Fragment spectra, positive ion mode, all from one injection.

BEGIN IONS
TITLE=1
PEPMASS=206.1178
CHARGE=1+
58.0657 283 C3H8N+
80.9482 161
115.9646 85
123.0442 170 C7H7O2+
149.0608 121 C9H9O2+
189.0910 128 C12H13O2+
198.9590 89
206.1178 999 C12H16NO2+ precursor
END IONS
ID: Composition C12H16NO2+; not identified further. A better scan would help confirm this. (p = 0.97). Retention 613 s.

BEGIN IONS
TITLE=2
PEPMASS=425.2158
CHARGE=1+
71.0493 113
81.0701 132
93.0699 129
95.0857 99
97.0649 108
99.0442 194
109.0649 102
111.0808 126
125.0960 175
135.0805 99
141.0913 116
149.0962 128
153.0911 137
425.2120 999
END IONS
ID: Formula candidates: C26H33O3S+, score 0.23. Small ions: 153.0911 C9H13O2+, 149.0962 C10H13O+, 141.0913 C8H13O2+, 135.0805 C9H11O+, 125.0960 C8H13O+, 111.0808 C7H11O+, 109.0649 C7H9O+, 99.0442 C5H7O2+, 97.0649 C6H9O+, 95.0857 C7H11+, 93.0699 C7H9+, 81.0701 C6H9+, 71.0493 C4H7O+. Retention 235 s.

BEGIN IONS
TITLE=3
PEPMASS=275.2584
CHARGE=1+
50.8966 44
57.0704 734 C4H9+
59.0497 114 C3H7O+
71.0859 471 C5H11+
85.1013 278 C6H13+
89.0598 999
91.8935 88
107.0702 599 C4H11O3+
END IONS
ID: Tentatively 2-(2-dodecoxyethoxy)ethanol, CCCCCCCCCCCCOCCOCCO or a related isomer (C16H34O3, [M+H]+). (p = 0.61). Retention 359 s.
Possible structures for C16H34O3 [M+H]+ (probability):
  2-(2-dodecoxyethoxy)ethanol, CCCCCCCCCCCCOCCOCCO 0.61
  3-dodecoxy-2-methoxypropan-1-ol, CCCCCCCCCCCCOCC(CO)OC 0.09
  not listed 0.30

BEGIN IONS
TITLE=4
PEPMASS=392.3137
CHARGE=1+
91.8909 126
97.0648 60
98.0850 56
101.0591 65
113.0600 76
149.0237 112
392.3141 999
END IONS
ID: Best ion formula, uncertain: C22H43NNaO3+. Another ion of the same compound would help confirm this. Retention 371 s.

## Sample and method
Organism or sample type: Homo sapiens
MS platform: Q Exactive
Material: skin swab
Project: Pharm vs Control Skin study
Accession: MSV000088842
